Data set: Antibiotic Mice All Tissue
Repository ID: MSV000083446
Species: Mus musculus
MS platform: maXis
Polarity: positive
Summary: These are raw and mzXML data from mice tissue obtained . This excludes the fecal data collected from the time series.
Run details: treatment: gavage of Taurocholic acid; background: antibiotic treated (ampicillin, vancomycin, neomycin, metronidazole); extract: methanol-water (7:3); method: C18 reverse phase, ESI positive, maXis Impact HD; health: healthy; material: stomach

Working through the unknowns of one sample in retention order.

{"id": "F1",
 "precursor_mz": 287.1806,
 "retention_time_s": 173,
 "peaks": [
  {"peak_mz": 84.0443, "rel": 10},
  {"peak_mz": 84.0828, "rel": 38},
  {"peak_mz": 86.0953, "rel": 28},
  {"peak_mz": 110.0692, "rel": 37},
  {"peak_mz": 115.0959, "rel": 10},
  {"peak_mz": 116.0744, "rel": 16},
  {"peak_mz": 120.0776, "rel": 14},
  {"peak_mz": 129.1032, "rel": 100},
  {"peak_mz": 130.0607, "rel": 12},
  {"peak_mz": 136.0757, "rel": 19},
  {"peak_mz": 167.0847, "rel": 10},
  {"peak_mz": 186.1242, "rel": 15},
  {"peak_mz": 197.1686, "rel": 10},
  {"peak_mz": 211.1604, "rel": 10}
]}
By mass alone: 129.1032 C6H13N2O+, 86.0953 C5H12N+, 84.0443 C4H6NO+. Often a marker: 86.0953 (leucine or isoleucine immonium); isomers are possible.

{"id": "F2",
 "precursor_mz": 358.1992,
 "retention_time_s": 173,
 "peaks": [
  {"peak_mz": 84.0797, "rel": 47, "label": "C5H10N+"},
  {"peak_mz": 86.0938, "rel": 25},
  {"peak_mz": 110.0692, "rel": 100},
  {"peak_mz": 116.0704, "rel": 26, "label": "C5H10NO2+"},
  {"peak_mz": 120.0813, "rel": 45, "label": "C8H10N+"},
  {"peak_mz": 129.1005, "rel": 74, "label": "C6H13N2O+"},
  {"peak_mz": 132.1008, "rel": 21, "label": "C6H14NO2+"},
  {"peak_mz": 155.0788, "rel": 21},
  {"peak_mz": 182.1293, "rel": 49, "label": "C9H16N3O+"},
  {"peak_mz": 183.1109, "rel": 69, "label": "C9H15N2O2+"},
  {"peak_mz": 197.1313, "rel": 25, "label": "C15H17+"},
  {"peak_mz": 199.1046, "rel": 45},
  {"peak_mz": 200.1330, "rel": 34},
  {"peak_mz": 227.1019, "rel": 28, "label": "C10H15N2O4+"}
]}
Tentative composition C16H28N3O6+. The call may need more than this one scan.

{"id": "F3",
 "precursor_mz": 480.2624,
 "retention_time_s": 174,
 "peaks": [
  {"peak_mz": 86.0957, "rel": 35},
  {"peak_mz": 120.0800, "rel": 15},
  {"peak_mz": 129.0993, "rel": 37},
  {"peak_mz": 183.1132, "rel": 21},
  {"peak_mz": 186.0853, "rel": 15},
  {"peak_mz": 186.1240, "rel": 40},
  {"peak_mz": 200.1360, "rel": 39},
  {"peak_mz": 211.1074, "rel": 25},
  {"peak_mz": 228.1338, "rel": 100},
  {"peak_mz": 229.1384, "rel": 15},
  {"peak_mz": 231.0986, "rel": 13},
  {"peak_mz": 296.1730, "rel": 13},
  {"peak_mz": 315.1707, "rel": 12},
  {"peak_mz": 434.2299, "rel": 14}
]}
By mass alone: 86.0957 C5H12N+. Often a marker: 86.0957 (leucine or isoleucine immonium); isomers are possible.

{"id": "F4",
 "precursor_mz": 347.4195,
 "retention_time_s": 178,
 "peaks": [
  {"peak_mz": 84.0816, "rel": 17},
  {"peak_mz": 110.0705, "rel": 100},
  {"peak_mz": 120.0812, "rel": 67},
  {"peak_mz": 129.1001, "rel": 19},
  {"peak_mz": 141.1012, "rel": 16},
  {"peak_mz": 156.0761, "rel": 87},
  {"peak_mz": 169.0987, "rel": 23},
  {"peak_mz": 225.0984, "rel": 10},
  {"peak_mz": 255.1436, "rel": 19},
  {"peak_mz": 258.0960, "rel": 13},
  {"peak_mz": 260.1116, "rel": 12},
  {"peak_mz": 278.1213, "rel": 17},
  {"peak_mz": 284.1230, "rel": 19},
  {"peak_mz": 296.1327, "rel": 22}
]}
By mass alone: 120.0812 C8H10N+, 84.0816 C5H10N+. Often a marker: 120.0812 (phenylalanine immonium), 84.0816 (lysine or pipecolate immonium); isomers are possible.

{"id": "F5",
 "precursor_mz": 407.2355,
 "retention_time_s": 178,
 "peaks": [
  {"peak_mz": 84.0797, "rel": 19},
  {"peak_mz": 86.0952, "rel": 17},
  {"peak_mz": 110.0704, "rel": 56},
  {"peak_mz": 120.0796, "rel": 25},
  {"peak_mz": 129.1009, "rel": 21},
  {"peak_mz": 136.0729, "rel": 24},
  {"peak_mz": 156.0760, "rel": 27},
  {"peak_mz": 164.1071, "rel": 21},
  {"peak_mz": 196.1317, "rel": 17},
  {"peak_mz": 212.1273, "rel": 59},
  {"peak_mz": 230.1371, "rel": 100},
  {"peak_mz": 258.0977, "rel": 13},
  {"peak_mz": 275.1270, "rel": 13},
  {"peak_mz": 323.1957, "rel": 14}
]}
By mass alone: 86.0952 C5H12N+, 84.0797 C5H10N+. Often a marker: 86.0952 (leucine or isoleucine immonium), 84.0797 (lysine or pipecolate immonium); isomers are possible.

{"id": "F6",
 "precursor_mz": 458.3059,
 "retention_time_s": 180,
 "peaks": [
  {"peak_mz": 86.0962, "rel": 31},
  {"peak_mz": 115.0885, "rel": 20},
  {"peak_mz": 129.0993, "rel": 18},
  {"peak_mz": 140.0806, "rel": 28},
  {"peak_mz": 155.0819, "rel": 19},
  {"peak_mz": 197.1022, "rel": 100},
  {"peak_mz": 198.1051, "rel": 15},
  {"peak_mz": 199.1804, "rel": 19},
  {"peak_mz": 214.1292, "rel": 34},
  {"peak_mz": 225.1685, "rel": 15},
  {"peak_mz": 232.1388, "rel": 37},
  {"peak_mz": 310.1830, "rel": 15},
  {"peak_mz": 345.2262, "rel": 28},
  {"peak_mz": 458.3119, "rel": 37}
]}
By mass alone: 86.0962 C5H12N+. Often a marker: 86.0962 (leucine or isoleucine immonium); isomers are possible.

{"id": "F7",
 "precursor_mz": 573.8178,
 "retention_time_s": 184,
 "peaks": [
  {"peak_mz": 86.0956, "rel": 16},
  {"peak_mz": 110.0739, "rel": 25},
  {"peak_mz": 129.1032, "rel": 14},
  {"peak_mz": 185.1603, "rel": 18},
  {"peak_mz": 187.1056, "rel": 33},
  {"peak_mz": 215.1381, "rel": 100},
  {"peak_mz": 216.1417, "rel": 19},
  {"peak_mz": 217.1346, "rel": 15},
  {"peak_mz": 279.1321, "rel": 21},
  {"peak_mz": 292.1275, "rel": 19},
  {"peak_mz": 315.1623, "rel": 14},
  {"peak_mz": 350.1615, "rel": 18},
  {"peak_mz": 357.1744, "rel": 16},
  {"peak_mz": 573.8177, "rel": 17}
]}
By mass alone: 129.1032 C6H13N2O+, 86.0956 C5H12N+. Often a marker: 86.0956 (leucine or isoleucine immonium); isomers are possible.

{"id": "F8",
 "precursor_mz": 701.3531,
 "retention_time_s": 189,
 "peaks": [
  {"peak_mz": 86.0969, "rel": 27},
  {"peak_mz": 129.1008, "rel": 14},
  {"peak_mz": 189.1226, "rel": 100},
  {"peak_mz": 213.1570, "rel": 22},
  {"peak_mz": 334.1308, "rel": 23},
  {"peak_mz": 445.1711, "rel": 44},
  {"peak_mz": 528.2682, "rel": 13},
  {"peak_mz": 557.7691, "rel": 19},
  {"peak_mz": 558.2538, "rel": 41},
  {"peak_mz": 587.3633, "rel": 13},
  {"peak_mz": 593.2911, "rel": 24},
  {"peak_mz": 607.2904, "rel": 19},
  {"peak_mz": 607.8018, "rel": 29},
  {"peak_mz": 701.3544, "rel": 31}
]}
Tentative formulas, best first: C42H48F3N2O4+ 0.84. If right, neutral C42H47F3N2O4, [M+H]+. Under C42H48F3N2O4+: fragments: 213.1570 C9H20F3N2+, 189.1226 C8H17N2O3+, 129.1008 C6H13N2O+, 86.0969 C5H12N+.

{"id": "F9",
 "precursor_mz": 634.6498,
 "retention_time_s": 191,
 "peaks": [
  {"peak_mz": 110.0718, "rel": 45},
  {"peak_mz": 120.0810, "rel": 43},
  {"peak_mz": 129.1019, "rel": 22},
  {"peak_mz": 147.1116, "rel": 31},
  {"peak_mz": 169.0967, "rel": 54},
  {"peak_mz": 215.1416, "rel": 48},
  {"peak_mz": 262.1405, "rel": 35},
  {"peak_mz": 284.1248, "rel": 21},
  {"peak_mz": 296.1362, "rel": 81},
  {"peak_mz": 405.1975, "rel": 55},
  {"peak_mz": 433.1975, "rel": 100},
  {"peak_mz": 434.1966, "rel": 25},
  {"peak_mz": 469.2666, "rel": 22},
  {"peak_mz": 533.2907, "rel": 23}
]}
By mass alone: 147.1116 C6H15N2O2+, 120.0810 C8H10N+. Often a marker: 120.0810 (phenylalanine immonium); isomers are possible.

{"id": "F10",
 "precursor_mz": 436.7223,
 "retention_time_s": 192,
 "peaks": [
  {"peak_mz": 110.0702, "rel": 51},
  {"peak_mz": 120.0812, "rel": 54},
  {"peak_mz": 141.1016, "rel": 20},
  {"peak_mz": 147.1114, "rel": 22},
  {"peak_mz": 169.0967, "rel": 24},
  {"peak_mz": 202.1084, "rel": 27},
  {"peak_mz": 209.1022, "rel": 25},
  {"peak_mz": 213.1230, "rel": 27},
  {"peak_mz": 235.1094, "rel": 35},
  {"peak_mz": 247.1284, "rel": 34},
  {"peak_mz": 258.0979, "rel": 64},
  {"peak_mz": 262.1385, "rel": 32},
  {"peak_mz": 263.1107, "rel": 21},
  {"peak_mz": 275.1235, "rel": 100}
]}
By mass alone: 147.1114 C6H15N2O2+, 120.0812 C8H10N+. Often a marker: 120.0812 (phenylalanine immonium); isomers are possible.

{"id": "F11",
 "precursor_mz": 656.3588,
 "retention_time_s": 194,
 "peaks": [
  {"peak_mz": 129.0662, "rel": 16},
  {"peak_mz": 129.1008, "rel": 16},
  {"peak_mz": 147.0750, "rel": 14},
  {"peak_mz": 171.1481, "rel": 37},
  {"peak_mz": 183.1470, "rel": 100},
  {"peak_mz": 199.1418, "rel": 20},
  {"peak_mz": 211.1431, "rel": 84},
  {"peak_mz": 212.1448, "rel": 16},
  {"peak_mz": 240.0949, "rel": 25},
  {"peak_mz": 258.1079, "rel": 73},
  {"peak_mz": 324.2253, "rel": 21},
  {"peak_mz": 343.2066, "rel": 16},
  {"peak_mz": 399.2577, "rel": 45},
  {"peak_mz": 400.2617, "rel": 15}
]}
By mass alone: 147.0750 C5H11N2O3+.

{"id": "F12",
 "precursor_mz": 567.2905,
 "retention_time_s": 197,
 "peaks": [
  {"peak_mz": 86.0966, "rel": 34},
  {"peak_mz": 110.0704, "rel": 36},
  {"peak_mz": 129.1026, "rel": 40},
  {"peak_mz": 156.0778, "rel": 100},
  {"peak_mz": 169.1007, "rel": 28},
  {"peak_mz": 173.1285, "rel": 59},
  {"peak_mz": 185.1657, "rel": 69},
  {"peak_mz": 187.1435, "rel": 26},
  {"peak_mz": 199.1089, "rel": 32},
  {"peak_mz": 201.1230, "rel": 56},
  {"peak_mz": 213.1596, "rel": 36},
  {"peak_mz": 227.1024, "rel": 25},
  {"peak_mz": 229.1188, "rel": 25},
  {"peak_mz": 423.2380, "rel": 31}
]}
By mass alone: 169.1007 C13H13+, 86.0966 C5H12N+. Often a marker: 86.0966 (leucine or isoleucine immonium); isomers are possible.

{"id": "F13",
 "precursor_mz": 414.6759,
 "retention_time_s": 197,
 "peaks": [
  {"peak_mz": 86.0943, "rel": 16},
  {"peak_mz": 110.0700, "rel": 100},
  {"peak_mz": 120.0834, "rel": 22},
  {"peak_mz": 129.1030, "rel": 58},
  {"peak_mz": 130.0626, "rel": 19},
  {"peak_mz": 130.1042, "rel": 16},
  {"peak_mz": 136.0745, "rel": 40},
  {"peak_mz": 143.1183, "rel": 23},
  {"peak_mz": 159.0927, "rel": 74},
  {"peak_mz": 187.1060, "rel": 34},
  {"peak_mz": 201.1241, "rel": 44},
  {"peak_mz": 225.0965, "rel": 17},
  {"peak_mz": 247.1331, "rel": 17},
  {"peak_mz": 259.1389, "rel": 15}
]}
By mass alone: 129.1030 C6H13N2O+.

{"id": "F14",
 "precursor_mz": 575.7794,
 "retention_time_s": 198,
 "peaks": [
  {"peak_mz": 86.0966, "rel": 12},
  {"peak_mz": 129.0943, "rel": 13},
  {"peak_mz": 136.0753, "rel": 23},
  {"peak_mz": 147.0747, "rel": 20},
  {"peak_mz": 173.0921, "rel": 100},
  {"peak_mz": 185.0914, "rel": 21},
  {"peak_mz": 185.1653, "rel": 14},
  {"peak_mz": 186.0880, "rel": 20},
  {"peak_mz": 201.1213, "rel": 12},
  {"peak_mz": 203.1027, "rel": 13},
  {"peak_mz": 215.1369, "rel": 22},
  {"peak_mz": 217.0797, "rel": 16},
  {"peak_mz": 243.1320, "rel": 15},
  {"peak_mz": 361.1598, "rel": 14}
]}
By mass alone: 147.0747 C5H11N2O3+, 86.0966 C5H12N+.

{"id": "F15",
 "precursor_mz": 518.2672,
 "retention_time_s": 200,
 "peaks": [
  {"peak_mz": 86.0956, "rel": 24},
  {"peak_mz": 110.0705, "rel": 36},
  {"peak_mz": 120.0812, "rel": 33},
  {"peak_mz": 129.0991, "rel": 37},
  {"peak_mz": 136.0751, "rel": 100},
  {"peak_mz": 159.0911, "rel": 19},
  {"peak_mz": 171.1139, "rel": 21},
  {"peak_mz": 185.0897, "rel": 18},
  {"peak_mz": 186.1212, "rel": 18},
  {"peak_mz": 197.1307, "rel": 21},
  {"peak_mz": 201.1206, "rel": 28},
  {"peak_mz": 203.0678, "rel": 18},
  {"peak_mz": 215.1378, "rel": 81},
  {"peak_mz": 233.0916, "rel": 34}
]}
By mass alone: 120.0812 C8H10N+, 86.0956 C5H12N+. Often a marker: 120.0812 (phenylalanine immonium), 86.0956 (leucine or isoleucine immonium); isomers are possible.

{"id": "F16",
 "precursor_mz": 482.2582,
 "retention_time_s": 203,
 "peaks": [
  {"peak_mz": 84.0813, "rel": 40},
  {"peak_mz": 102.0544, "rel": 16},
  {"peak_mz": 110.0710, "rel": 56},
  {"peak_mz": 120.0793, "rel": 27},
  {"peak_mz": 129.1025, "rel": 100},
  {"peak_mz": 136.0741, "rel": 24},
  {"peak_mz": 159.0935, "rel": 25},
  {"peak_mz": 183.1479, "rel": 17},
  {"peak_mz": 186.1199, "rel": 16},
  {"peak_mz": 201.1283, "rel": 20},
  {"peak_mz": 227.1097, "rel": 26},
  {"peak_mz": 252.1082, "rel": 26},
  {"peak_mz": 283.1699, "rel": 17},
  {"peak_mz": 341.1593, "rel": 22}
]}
By mass alone: 102.0544 C4H8NO2+, 84.0813 C5H10N+. Often a marker: 84.0813 (lysine or pipecolate immonium); isomers are possible.

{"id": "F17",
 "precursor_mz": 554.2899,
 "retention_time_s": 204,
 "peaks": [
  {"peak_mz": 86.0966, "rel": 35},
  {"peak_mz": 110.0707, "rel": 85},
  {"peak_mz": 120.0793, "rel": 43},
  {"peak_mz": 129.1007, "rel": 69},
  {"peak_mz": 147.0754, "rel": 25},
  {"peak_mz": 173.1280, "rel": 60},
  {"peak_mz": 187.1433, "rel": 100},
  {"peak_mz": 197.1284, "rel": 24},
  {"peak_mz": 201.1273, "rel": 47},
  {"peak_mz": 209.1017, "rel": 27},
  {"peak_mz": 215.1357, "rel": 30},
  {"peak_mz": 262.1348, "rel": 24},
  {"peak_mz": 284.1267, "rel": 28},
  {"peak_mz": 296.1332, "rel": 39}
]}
By mass alone: 86.0966 C5H12N+. Often a marker: 86.0966 (leucine or isoleucine immonium); isomers are possible.

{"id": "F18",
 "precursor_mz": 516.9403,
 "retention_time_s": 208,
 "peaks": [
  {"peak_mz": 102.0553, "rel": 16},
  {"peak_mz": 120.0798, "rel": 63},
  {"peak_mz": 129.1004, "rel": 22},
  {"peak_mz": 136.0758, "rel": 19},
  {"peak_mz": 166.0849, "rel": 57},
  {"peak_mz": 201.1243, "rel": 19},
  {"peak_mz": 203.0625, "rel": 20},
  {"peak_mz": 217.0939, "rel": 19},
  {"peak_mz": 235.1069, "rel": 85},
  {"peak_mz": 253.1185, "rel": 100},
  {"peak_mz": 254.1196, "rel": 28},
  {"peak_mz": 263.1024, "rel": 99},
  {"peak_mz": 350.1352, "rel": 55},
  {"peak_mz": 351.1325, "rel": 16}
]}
By mass alone: 102.0553 C4H8NO2+.

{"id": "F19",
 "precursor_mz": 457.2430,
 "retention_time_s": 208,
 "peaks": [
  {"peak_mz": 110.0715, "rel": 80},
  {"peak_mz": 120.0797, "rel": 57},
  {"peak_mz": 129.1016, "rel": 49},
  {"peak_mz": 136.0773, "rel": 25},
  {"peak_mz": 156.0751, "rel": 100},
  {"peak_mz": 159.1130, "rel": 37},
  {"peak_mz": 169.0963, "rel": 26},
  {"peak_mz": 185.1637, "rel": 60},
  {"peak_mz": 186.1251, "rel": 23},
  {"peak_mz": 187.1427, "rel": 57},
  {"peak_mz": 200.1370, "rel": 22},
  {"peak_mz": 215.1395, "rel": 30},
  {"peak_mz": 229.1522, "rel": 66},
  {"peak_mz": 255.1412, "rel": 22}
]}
No confident match or formula.

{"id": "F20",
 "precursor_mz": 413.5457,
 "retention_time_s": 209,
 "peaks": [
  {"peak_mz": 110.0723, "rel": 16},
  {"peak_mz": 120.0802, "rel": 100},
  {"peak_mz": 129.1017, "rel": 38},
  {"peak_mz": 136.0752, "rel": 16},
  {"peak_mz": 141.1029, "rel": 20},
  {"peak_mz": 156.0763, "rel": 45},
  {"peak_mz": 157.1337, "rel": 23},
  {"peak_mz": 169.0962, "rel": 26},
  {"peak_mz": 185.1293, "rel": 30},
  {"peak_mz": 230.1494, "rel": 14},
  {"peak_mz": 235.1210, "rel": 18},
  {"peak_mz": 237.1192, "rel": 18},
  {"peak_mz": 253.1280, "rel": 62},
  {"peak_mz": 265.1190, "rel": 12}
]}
By mass alone: 141.1029 C7H13N2O+.

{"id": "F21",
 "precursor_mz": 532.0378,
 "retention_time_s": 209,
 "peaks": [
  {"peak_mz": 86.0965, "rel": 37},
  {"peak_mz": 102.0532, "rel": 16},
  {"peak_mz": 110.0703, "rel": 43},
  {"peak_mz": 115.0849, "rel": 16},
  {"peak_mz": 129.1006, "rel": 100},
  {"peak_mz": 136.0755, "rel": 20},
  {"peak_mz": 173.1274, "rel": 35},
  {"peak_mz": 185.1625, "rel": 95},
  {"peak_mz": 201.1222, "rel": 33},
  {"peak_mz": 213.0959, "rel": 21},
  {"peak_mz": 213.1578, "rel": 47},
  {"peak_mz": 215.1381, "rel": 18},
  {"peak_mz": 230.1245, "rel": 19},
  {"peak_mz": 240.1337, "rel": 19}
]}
By mass alone: 115.0849 C5H11N2O+, 102.0532 C4H8NO2+, 86.0965 C5H12N+. Often a marker: 86.0965 (leucine or isoleucine immonium); isomers are possible.

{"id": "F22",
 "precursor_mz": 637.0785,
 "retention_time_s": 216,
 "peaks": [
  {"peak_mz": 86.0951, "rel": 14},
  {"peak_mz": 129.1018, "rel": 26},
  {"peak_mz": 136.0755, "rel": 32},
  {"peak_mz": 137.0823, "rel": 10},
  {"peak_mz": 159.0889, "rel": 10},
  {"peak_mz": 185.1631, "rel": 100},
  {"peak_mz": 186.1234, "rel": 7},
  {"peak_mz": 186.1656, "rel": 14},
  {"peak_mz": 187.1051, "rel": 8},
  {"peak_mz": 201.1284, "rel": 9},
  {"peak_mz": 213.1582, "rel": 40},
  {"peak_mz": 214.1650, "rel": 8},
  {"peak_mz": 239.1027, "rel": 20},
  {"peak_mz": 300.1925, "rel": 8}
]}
By mass alone: 86.0951 C5H12N+.

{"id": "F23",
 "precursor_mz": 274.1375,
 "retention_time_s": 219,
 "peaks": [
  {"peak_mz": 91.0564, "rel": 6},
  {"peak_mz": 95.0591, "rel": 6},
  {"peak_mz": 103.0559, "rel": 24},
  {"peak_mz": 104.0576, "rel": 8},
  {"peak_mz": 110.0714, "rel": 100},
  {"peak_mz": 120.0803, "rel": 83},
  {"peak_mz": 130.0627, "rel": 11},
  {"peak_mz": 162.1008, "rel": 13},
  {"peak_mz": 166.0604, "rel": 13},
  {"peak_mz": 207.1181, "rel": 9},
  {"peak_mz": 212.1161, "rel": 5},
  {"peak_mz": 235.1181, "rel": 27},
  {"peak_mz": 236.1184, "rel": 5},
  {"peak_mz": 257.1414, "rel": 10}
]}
Tentative formulas, best first: C15H20N3S+ 0.56. If right, neutral C15H19N3S, [M+H]+. Under C15H20N3S+: peaks explained: 212.1161 C13H14N3+, 207.1181 C13H19S+, 162.1008 C9H12N3+, 120.0803 C8H10N+, 110.0714 C5H8N3+, 103.0559 C5H11S+, 95.0591 C5H7N2+, 91.0564 C4H11S+.

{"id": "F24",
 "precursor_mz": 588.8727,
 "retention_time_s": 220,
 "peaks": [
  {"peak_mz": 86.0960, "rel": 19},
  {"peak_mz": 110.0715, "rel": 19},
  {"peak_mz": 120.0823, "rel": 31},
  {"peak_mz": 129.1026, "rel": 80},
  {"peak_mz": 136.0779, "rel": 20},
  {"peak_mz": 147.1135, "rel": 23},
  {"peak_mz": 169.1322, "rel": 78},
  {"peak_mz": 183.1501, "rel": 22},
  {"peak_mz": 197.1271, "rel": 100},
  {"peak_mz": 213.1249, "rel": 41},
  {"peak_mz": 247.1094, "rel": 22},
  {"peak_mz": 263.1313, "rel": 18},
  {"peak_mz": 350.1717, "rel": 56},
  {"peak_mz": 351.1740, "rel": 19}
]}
By mass alone: 86.0960 C5H12N+. Often a marker: 86.0960 (leucine or isoleucine immonium); isomers are possible.

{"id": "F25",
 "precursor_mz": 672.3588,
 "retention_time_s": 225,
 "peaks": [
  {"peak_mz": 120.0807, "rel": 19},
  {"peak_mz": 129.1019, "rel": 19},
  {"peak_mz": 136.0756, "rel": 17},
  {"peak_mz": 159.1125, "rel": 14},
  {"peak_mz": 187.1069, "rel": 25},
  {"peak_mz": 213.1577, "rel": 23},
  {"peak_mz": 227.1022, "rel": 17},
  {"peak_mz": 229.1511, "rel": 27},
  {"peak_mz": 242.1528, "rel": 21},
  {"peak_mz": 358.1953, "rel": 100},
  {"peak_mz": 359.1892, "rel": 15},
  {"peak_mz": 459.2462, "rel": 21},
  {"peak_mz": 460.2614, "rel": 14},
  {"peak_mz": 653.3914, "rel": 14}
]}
By mass alone: 120.0807 C8H10N+. Often a marker: 120.0807 (phenylalanine immonium); isomers are possible.

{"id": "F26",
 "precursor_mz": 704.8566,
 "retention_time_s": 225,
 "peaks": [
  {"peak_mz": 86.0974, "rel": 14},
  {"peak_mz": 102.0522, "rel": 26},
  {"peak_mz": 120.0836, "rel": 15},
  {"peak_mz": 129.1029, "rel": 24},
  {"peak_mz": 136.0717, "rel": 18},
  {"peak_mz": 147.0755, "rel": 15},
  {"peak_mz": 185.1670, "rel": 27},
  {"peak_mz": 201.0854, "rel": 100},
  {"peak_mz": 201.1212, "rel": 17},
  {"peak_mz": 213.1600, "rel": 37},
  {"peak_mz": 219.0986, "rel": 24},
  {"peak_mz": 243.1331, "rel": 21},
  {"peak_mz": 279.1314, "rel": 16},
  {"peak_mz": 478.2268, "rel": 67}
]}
By mass alone: 129.1029 C6H13N2O+, 86.0974 C5H12N+.

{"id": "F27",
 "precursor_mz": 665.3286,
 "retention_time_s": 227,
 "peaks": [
  {"peak_mz": 86.0943, "rel": 21},
  {"peak_mz": 125.0697, "rel": 23, "label": "C6H9N2O+"},
  {"peak_mz": 129.1028, "rel": 22, "label": "C6H13N2O+"},
  {"peak_mz": 136.0745, "rel": 38, "label": "C8H10NO+"},
  {"peak_mz": 213.0887, "rel": 16},
  {"peak_mz": 235.1418, "rel": 22},
  {"peak_mz": 256.1438, "rel": 71, "label": "C15H18N3O+"},
  {"peak_mz": 284.1410, "rel": 67},
  {"peak_mz": 285.1412, "rel": 18},
  {"peak_mz": 289.1197, "rel": 21},
  {"peak_mz": 306.1445, "rel": 28, "label": "C15H20N3O4+"},
  {"peak_mz": 403.1950, "rel": 100},
  {"peak_mz": 404.1988, "rel": 16},
  {"peak_mz": 622.0288, "rel": 23}
]}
Ion C34H45N6O8+, likely [M+H]+ of C34H44N6O8; structure open.
Structure candidates for C34H44N6O8 [M+H]+, most likely first: CC(C)C(N)C(=O)NC(Cc1ccc(O)cc1)C(=O)N1CCCC1C(=O)NC(Cc1c[nH]c2ccccc12)C(=O)NC(C(=O)O)C(C)O, p=0.40 | something else, p=0.60

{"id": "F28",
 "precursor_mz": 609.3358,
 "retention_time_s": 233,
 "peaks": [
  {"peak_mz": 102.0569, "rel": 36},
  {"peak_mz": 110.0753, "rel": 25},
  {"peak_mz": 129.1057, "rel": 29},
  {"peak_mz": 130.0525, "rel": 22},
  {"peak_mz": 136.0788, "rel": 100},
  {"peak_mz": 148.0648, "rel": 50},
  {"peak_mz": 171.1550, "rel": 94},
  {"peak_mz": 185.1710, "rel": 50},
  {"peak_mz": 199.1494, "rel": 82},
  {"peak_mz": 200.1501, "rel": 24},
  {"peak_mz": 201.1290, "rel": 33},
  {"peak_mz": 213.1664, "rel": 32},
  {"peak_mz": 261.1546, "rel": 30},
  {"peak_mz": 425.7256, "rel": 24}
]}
Unassigned.

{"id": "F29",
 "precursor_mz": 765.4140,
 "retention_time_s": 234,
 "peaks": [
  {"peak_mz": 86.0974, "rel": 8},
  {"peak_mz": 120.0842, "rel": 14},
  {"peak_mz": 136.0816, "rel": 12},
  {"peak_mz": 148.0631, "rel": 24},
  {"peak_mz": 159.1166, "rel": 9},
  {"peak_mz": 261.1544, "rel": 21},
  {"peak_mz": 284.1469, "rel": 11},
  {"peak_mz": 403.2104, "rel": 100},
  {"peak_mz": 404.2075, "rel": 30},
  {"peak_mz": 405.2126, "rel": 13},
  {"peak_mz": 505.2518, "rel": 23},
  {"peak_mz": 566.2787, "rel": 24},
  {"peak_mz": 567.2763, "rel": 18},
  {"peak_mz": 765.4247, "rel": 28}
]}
By mass alone: 159.1166 C12H15+, 86.0974 C5H12N+.
